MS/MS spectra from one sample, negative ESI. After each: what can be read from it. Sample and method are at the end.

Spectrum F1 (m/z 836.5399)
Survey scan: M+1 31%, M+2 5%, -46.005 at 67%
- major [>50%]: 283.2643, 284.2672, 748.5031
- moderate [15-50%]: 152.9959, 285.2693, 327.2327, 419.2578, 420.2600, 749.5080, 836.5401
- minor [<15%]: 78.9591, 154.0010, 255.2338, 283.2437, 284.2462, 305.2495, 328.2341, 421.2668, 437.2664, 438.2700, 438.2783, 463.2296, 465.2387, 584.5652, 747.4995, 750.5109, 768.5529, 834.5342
Ion formula C46H77NO10P-; adduct and structure open. The selected precursor is its M+2 isotope peak. Eluted at 9.0 min. Energy setting: 15.

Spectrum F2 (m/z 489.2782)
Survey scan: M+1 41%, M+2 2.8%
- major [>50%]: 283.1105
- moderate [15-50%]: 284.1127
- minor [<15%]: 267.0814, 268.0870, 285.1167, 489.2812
Ion C28H42O5P-, likely [M-H]- of C28H43O5P; structure open. Eluted at 10.4 min. Energy setting: 15.

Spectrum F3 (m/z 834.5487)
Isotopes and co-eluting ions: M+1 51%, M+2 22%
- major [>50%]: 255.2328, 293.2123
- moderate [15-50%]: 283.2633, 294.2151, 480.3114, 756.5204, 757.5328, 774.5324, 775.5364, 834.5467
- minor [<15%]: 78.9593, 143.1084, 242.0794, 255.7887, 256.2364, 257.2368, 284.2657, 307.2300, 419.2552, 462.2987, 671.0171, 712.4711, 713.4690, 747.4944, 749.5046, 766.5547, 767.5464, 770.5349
Likely the lipid PC 34:2;O2 (C42H80NO10P, [M+HCOO]-). Eluted at 10.1 min. Energy setting: 15.

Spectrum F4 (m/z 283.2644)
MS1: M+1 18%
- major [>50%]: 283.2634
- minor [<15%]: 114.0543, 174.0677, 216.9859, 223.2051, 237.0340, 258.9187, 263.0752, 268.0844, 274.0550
Best ion formula, uncertain: C18H35O2-. Eluted at 9.2 min. Energy setting: 15.

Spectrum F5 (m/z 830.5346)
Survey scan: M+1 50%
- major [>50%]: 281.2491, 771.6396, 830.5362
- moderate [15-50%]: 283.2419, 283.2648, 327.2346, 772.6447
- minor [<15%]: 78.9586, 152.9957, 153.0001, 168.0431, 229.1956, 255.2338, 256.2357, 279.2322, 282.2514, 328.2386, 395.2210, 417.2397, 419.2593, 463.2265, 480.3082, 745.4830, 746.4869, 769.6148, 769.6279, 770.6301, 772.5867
Best ion formula, uncertain: C45H78NNaO9P-. Another ion of the same compound would help confirm this. Eluted at 9.4 min. Energy setting: 15.

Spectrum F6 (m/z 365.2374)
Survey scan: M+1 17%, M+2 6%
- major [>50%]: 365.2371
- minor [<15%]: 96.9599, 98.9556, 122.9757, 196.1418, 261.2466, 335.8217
Main product ions: 122.9757 C2H3O4S-, 96.9599 HO4S-. Ion C18H37O5S-, likely [M-H]- of C18H38O5S; structure open. Eluted at 9.5 min. Energy setting: 15.
Ranked candidates for C18H38O5S [M-H]-: {[(12S)-12-hydroxyoctadecyl]oxy}sulfonic acid, CCCCCCC(O)CCCCCCCCCCCOS(=O)(=O)O, p=0.11 | 1-hydroxyoctadecyl hydrogen sulfate, CCCCCCCCCCCCCCCCCC(O)OS(=O)(=O)O, p=0.06 | 10-hydroxyoctadecyl hydrogen sulfate, CCCCCCCCC(O)CCCCCCCCCOS(=O)(=O)O, p=0.06 | 2-hydroxyoctadecyl hydrogen sulfate, CCCCCCCCCCCCCCCCC(O)COS(=O)(=O)O, p=0.05 | 10-hydroxyoctadecan-9-yl hydrogen sulfate, CCCCCCCCC(O)C(CCCCCCCC)OS(=O)(=O)O, p=0.03 | something else, p=0.69

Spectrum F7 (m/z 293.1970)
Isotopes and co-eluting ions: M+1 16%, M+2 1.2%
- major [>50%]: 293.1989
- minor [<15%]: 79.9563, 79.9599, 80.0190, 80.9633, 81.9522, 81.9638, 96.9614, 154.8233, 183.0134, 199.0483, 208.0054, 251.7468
Ion formula C15H31O3S-; adduct and structure open. The selected precursor is its M+2 isotope peak. Eluted at 10.5 min. Energy setting: 15.

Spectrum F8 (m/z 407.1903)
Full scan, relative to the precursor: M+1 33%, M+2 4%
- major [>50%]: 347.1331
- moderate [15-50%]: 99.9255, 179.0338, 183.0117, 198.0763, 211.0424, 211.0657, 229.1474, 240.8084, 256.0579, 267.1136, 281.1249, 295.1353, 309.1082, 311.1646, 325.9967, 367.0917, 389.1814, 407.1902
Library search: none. Tentative formulas, best first: C20H25F2N4O3- (score 0.63, explains 67%). If right, neutral C20H26F2N4O3, [M-H]-. Under C20H25F2N4O3-: fragment formulas: 347.1331 C17H17F2N4O2-, 229.1474 C10H18FN4O-. Eluted at 9.9 min. Energy setting: 15.

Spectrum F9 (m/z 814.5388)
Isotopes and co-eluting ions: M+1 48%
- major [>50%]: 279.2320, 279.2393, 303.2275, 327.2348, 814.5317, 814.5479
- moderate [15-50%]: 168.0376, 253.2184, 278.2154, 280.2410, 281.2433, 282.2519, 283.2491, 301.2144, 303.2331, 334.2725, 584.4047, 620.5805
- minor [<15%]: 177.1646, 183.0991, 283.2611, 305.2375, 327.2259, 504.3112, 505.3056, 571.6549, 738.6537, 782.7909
Best ion formula, uncertain: C47H77NO8P-. A better scan would help confirm this. Eluted at 10.6 min. Energy setting: 15.

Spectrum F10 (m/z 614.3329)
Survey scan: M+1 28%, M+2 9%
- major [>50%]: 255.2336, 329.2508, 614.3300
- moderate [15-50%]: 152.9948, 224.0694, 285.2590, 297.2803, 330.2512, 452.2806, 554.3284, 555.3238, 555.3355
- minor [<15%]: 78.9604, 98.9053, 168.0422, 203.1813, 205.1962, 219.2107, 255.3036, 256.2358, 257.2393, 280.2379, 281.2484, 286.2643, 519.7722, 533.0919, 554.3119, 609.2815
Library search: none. No confident formula. Mass differences fit C2H4O2 to 554.3119, C6H10O5 to 452.2806. Eluted at 8.6 min. Energy setting: 15.

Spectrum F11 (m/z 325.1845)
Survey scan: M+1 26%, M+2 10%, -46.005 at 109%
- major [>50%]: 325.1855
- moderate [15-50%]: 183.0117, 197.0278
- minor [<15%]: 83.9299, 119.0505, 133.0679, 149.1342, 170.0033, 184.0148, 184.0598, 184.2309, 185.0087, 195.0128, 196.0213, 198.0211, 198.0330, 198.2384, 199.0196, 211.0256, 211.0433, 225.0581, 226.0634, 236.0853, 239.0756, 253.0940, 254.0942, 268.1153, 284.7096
Ion formula C18H29O3S-; adduct and structure open. Likely class: Benzene and substituted derivatives. A better scan would help confirm this. Eluted at 10.2 min. Energy setting: 15.

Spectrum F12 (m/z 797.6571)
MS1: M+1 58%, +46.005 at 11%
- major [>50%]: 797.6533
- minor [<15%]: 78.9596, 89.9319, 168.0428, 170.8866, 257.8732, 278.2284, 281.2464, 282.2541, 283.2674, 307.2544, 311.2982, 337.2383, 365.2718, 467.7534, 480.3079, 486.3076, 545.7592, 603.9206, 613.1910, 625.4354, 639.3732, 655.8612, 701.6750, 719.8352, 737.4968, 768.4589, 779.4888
Best ion formula, uncertain: C46H90N2O6P-. A better scan would help confirm this. Eluted at 10.4 min. Energy setting: 15.

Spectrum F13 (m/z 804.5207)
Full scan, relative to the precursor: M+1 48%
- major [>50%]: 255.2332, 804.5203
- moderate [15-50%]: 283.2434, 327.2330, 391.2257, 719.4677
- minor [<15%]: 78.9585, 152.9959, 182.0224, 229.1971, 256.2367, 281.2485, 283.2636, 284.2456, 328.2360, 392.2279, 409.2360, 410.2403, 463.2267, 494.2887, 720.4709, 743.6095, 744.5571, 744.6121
Fragments: 719.4677 C41H68O8P-, 327.2330 C22H31O2-, 283.2434 C21H31-, 255.2332 C16H31O2-. Ion C45H75NO9P-, likely [M-H]- of C45H76NO9P; structure open. Eluted at 8.6 min. Energy setting: 15.
Ranked candidates for C45H76NO9P [M-H]-: CCC=CCC=CCC=CCC=CCC=CCC=CCCC(=O)OC(COC(=O)CCCCCCCCCCCCCCC)COP(=O)(O)OCC(N)C(C)=O, p=0.28 | CCC=CCC=CCC=CCC=CCC=CCC=CCCC(=O)OC(COC(=O)CCCCCCCCCCCCCCC)COP(=O)(O)OCCNC(C)=O (in silico), p=0.08 | something else, p=0.64

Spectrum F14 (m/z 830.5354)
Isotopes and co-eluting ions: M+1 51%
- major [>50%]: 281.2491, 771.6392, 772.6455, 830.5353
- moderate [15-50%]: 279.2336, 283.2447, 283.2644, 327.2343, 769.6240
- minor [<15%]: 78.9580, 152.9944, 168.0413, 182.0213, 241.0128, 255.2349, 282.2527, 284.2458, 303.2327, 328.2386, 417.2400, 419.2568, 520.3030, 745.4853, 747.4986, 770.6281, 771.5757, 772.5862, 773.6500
Best ion formula, uncertain: C45H78NNaO9P-. Another ion of the same compound would help confirm this. Eluted at 9.0 min. Energy setting: 15.

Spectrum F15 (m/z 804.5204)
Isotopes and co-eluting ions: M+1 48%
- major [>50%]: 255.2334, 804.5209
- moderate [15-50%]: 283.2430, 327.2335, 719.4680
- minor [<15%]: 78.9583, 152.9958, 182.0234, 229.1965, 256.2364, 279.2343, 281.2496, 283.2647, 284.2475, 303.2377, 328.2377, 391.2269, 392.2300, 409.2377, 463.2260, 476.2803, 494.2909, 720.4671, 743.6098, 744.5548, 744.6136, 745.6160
Main product ions: 719.4680 C41H68O8P-, 327.2335 C22H31O2-, 255.2334 C16H31O2-. Ion C45H75NO9P-, likely [M-H]- of C45H76NO9P; structure open. Eluted at 9.3 min. Energy setting: 15.
Ranked candidates for C45H76NO9P [M-H]-: CCC=CCC=CCC=CCC=CCC=CCC=CCCC(=O)OC(COC(=O)CCCCCCCCCCCCCCC)COP(=O)(O)OCC(N)C(C)=O, p=0.28 | CCC=CCC=CCC=CCC=CCC=CCC=CCCC(=O)OC(COC(=O)CCCCCCCCCCCCCCC)COP(=O)(O)OCCNC(C)=O (in silico), p=0.08 | something else, p=0.64

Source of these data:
Acquired on: Waters SYNAPT G2-S
